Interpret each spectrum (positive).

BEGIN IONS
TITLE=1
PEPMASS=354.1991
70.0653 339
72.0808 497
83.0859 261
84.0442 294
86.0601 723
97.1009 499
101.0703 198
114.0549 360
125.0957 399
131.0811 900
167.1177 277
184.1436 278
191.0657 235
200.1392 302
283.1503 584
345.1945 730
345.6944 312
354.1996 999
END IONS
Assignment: Low-mass fragments fit 131.0811 C5H11N2O2+, 114.0549 C5H8NO2+, 101.0703 C4H9N2O+, 97.1009 C7H13+, 86.0601 C4H8NO+, 84.0442 C4H6NO+, 83.0859 C6H11+, 72.0808 C4H10N+, 70.0653 C4H8N+. Commonly read as 84.0442 (glutamate or glutamine fragment), 70.0653 (proline immonium), though other structures fit. No confident formula. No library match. Retention 127 s.

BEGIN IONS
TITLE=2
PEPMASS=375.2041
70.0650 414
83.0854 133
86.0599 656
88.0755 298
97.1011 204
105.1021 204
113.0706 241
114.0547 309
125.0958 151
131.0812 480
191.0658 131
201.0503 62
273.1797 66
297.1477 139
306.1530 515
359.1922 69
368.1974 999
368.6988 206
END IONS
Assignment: Low-mass fragments fit 131.0812 C5H11N2O2+, 114.0547 C5H8NO2+, 113.0706 C5H9N2O+, 105.1021 C4H13N2O+, 97.1011 C7H13+, 88.0755 C4H10NO+, 86.0599 C4H8NO+, 83.0854 C6H11+, 70.0650 C4H8N+. Commonly read as 70.0650 (proline immonium), though other structures fit. No confident formula. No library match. Retention 127 s.

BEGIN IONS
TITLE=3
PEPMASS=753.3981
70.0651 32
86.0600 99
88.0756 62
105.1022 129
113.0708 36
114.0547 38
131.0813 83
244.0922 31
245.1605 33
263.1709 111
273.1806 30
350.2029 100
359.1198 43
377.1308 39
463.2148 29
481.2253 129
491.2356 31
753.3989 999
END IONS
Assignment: Low-mass fragments fit 131.0813 C5H11N2O2+, 114.0547 C5H8NO2+, 113.0708 C5H9N2O+, 105.1022 C4H13N2O+, 88.0756 C4H10NO+, 86.0600 C4H8NO+, 70.0651 C4H8N+. Commonly read as 70.0651 (proline immonium), though other structures fit. No confident formula. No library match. Retention 126 s.

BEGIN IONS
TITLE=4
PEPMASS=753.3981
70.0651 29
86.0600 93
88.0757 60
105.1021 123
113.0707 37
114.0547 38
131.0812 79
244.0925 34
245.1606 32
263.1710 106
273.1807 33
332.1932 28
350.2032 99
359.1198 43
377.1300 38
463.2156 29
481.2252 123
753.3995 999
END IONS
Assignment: Low-mass fragments fit 131.0812 C5H11N2O2+, 114.0547 C5H8NO2+, 113.0707 C5H9N2O+, 105.1021 C4H13N2O+, 88.0757 C4H10NO+, 86.0600 C4H8NO+, 70.0651 C4H8N+. Commonly read as 70.0651 (proline immonium), though other structures fit. No confident formula. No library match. Retention 127 s.

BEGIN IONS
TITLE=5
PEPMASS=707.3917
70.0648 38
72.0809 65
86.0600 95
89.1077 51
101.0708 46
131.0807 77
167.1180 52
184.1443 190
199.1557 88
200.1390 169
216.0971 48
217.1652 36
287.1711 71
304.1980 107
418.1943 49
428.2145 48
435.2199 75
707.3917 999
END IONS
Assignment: Likely formula C29H54N8O12 ([M+H]+, ion C29H55N8O12+). Confidence 0.81. Retention 121 s.
Peak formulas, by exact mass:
- 70.0648 C4H8N+
- 72.0809 C4H10N+
- 86.0600 C4H8NO+
- 89.1077 C4H13N2+
- 101.0708 C4H9N2O+
- 131.0807 C5H11N2O2+
- 167.1180 C9H15N2O+
- 184.1443 C9H18N3O+
- 199.1557 C9H19N4O+
- 200.1390 C9H18N3O2+
- 216.0971 C8H14N3O4+
- 217.1652 C9H21N4O2+
- 287.1711 C12H23N4O4+
- 304.1980 C12H26N5O4+
- 418.1943 C16H28N5O8+
- 707.3917 C29H55N8O12+ (precursor)

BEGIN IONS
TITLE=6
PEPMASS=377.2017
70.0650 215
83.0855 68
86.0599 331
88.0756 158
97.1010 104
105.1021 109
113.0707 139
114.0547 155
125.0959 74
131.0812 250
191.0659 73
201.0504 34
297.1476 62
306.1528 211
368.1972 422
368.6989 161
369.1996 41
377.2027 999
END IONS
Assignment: Low-mass fragments fit 131.0812 C5H11N2O2+, 114.0547 C5H8NO2+, 113.0707 C5H9N2O+, 105.1021 C4H13N2O+, 97.1010 C7H13+, 88.0756 C4H10NO+, 86.0599 C4H8NO+, 83.0855 C6H11+, 70.0650 C4H8N+. Commonly read as 70.0650 (proline immonium), though other structures fit. No confident formula. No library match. Retention 124 s.

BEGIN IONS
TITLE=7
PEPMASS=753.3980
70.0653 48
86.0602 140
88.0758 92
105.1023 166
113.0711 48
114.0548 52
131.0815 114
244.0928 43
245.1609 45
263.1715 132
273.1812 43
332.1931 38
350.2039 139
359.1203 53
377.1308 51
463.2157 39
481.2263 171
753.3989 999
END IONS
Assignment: Low-mass fragments fit 131.0815 C5H11N2O2+, 114.0548 C5H8NO2+, 113.0711 C5H9N2O+, 105.1023 C4H13N2O+, 88.0758 C4H10NO+, 86.0602 C4H8NO+, 70.0653 C4H8N+. Commonly read as 70.0653 (proline immonium), though other structures fit. No confident formula. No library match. Retention 128 s.

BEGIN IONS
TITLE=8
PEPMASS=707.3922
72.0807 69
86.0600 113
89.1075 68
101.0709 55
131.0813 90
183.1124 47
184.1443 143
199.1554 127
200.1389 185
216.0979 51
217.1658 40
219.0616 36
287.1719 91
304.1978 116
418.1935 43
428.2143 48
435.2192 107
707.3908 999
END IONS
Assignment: Likely formula C29H54N8O12 ([M+H]+, ion C29H55N8O12+). Confidence 0.81. Retention 119 s.
Peak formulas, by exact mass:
- 72.0807 C4H10N+
- 86.0600 C4H8NO+
- 89.1075 C4H13N2+
- 101.0709 C4H9N2O+
- 131.0813 C5H11N2O2+
- 183.1124 C9H15N2O2+
- 184.1443 C9H18N3O+
- 199.1554 C9H19N4O+
- 200.1389 C9H18N3O2+
- 216.0979 C8H14N3O4+
- 217.1658 C9H21N4O2+
- 304.1978 C12H26N5O4+
- 707.3908 C29H55N8O12+ (precursor)

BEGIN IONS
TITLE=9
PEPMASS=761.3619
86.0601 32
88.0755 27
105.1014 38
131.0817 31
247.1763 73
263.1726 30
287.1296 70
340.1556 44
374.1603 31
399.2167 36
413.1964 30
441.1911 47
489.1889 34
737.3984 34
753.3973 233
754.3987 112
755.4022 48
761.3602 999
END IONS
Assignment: Low-mass fragments fit 131.0817 C5H11N2O2+, 88.0755 C4H10NO+, 86.0601 C4H8NO+. No confident formula. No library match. Retention 129 s.

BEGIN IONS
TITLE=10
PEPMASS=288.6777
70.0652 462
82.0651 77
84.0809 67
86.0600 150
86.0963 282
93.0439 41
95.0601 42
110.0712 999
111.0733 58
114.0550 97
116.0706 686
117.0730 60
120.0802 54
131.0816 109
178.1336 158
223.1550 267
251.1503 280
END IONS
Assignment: Low-mass fragments fit 86.0963 C5H12N+, 86.0600 C4H8NO+, 84.0809 C5H10N+, 82.0651 C5H8N+, 70.0652 C4H8N+. Commonly read as 86.0963 (leucine or isoleucine immonium), 70.0652 (proline immonium), though other structures fit. No confident formula. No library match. Retention 118 s.

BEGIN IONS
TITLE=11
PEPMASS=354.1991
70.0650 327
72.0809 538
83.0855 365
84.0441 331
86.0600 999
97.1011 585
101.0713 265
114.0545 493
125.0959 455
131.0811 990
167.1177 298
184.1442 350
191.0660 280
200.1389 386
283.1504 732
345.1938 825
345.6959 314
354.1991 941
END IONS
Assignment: Low-mass fragments fit 131.0811 C5H11N2O2+, 114.0545 C5H8NO2+, 101.0713 C4H9N2O+, 97.1011 C7H13+, 86.0600 C4H8NO+, 84.0441 C4H6NO+, 83.0855 C6H11+, 72.0809 C4H10N+, 70.0650 C4H8N+. Commonly read as 84.0441 (glutamate or glutamine fragment), 70.0650 (proline immonium), though other structures fit. No confident formula. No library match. Retention 126 s.

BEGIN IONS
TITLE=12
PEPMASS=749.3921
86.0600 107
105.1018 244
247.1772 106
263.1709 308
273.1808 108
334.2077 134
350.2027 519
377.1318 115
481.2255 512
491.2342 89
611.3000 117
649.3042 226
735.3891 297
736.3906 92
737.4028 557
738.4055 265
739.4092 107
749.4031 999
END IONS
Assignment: Low-mass fragments fit 105.1018 C4H13N2O+, 86.0600 C4H8NO+. No confident formula. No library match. Retention 119 s.

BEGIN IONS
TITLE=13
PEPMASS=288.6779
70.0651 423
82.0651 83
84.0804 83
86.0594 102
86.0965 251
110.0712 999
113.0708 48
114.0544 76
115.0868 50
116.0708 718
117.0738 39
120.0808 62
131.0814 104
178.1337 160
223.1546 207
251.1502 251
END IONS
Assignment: Low-mass fragments fit 86.0965 C5H12N+, 86.0594 C4H8NO+, 84.0804 C5H10N+, 82.0651 C5H8N+, 70.0651 C4H8N+. Commonly read as 86.0965 (leucine or isoleucine immonium), 70.0651 (proline immonium), though other structures fit. No confident formula. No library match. Retention 119 s.

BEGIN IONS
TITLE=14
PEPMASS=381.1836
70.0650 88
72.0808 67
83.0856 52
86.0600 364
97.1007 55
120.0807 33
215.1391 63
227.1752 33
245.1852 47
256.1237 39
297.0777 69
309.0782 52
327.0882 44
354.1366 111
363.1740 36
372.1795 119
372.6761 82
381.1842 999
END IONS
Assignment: Low-mass fragments fit 120.0807 C8H10N+, 97.1007 C7H13+, 86.0600 C4H8NO+, 83.0856 C6H11+, 72.0808 C4H10N+, 70.0650 C4H8N+. Commonly read as 70.0650 (proline immonium), though other structures fit. No confident formula. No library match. Retention 117 s.

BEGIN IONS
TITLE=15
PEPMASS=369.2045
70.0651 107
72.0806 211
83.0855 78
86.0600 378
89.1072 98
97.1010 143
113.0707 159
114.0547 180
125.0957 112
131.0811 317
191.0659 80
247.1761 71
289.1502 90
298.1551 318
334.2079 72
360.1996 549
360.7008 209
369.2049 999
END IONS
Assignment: Low-mass fragments fit 131.0811 C5H11N2O2+, 114.0547 C5H8NO2+, 113.0707 C5H9N2O+, 97.1010 C7H13+, 89.1072 C4H13N2+, 86.0600 C4H8NO+, 83.0855 C6H11+, 72.0806 C4H10N+, 70.0651 C4H8N+. Commonly read as 70.0651 (proline immonium), though other structures fit. No confident formula. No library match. Retention 125 s.

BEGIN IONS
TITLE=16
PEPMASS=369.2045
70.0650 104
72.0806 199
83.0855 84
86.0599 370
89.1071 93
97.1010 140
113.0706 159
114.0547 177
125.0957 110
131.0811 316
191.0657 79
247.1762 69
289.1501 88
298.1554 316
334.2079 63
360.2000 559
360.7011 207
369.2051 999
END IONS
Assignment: Low-mass fragments fit 131.0811 C5H11N2O2+, 114.0547 C5H8NO2+, 113.0706 C5H9N2O+, 97.1010 C7H13+, 89.1071 C4H13N2+, 86.0599 C4H8NO+, 83.0855 C6H11+, 72.0806 C4H10N+, 70.0650 C4H8N+. Commonly read as 70.0650 (proline immonium), though other structures fit. No confident formula. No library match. Retention 127 s.

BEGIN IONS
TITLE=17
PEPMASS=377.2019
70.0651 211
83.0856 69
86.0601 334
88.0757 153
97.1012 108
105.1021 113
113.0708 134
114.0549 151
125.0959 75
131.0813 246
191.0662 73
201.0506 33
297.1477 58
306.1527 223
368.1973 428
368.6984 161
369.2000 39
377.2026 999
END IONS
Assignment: Low-mass fragments fit 131.0813 C5H11N2O2+, 114.0549 C5H8NO2+, 113.0708 C5H9N2O+, 105.1021 C4H13N2O+, 97.1012 C7H13+, 88.0757 C4H10NO+, 86.0601 C4H8NO+, 83.0856 C6H11+, 70.0651 C4H8N+. Commonly read as 70.0651 (proline immonium), though other structures fit. No confident formula. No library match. Retention 127 s.

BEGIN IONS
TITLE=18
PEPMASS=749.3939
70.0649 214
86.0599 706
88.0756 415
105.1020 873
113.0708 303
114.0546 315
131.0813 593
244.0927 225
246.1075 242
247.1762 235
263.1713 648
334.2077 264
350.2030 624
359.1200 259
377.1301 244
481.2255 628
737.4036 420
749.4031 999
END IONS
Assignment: Low-mass fragments fit 131.0813 C5H11N2O2+, 114.0546 C5H8NO2+, 113.0708 C5H9N2O+, 105.1020 C4H13N2O+, 88.0756 C4H10NO+, 86.0599 C4H8NO+, 70.0649 C4H8N+. Commonly read as 70.0649 (proline immonium), though other structures fit. No confident formula. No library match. Retention 117 s.

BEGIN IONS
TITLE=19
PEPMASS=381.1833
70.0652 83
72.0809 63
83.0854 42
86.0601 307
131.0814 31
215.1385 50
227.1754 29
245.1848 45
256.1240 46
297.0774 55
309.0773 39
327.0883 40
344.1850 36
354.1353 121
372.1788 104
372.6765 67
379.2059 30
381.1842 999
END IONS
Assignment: Low-mass fragments fit 131.0814 C5H11N2O2+, 86.0601 C4H8NO+, 83.0854 C6H11+, 72.0809 C4H10N+, 70.0652 C4H8N+. Commonly read as 70.0652 (proline immonium), though other structures fit. No confident formula. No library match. Retention 128 s.

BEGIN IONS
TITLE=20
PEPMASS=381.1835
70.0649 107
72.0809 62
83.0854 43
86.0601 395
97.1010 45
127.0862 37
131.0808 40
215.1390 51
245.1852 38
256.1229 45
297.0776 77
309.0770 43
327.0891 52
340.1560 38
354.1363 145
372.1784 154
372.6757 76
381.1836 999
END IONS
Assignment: Low-mass fragments fit 131.0808 C5H11N2O2+, 97.1010 C7H13+, 86.0601 C4H8NO+, 83.0854 C6H11+, 72.0809 C4H10N+, 70.0649 C4H8N+. Commonly read as 70.0649 (proline immonium), though other structures fit. No confident formula. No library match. Retention 131 s.

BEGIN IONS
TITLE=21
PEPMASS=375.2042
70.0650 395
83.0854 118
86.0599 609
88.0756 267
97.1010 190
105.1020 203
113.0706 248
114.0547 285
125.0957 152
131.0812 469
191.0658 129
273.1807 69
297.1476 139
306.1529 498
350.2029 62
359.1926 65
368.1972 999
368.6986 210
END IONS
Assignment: Low-mass fragments fit 131.0812 C5H11N2O2+, 114.0547 C5H8NO2+, 113.0706 C5H9N2O+, 105.1020 C4H13N2O+, 97.1010 C7H13+, 88.0756 C4H10NO+, 86.0599 C4H8NO+, 83.0854 C6H11+, 70.0650 C4H8N+. Commonly read as 70.0650 (proline immonium), though other structures fit. No confident formula. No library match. Retention 126 s.

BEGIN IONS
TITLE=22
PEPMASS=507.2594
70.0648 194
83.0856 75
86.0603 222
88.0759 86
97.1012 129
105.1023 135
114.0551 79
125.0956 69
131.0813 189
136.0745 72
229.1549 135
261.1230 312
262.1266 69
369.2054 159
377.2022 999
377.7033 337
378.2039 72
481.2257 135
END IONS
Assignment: Low-mass fragments fit 131.0813 C5H11N2O2+, 114.0551 C5H8NO2+, 105.1023 C4H13N2O+, 97.1012 C7H13+, 88.0759 C4H10NO+, 86.0603 C4H8NO+, 83.0856 C6H11+, 70.0648 C4H8N+. Commonly read as 70.0648 (proline immonium), though other structures fit. No confident formula. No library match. Retention 123 s.

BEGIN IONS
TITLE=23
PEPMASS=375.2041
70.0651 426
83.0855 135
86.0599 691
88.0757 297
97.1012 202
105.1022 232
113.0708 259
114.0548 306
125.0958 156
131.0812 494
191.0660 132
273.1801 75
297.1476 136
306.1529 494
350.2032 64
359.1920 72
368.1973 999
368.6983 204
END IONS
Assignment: Low-mass fragments fit 131.0812 C5H11N2O2+, 114.0548 C5H8NO2+, 113.0708 C5H9N2O+, 105.1022 C4H13N2O+, 97.1012 C7H13+, 88.0757 C4H10NO+, 86.0599 C4H8NO+, 83.0855 C6H11+, 70.0651 C4H8N+. Commonly read as 70.0651 (proline immonium), though other structures fit. No confident formula. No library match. Retention 129 s.

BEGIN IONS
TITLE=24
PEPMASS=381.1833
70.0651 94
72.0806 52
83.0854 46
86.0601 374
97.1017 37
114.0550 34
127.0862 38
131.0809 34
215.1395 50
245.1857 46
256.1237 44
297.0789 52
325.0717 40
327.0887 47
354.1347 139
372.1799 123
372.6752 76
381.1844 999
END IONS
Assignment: Low-mass fragments fit 131.0809 C5H11N2O2+, 114.0550 C5H8NO2+, 97.1017 C7H13+, 86.0601 C4H8NO+, 83.0854 C6H11+, 72.0806 C4H10N+, 70.0651 C4H8N+. Commonly read as 70.0651 (proline immonium), though other structures fit. No confident formula. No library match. Retention 130 s.

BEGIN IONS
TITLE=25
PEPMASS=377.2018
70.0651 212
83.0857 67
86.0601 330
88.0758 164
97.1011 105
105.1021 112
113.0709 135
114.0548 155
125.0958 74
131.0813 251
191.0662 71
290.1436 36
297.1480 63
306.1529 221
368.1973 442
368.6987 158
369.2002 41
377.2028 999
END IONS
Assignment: Low-mass fragments fit 131.0813 C5H11N2O2+, 114.0548 C5H8NO2+, 113.0709 C5H9N2O+, 105.1021 C4H13N2O+, 97.1011 C7H13+, 88.0758 C4H10NO+, 86.0601 C4H8NO+, 83.0857 C6H11+, 70.0651 C4H8N+. Commonly read as 70.0651 (proline immonium), though other structures fit. No confident formula. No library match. Retention 125 s.

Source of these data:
Organism or sample type: Burkholderia cenocepacia
Instrument: impact II
Method: positive mode, impact II
Medium: M9 minimal medium
Extract: C18 SPE
Strain: J2315
Title: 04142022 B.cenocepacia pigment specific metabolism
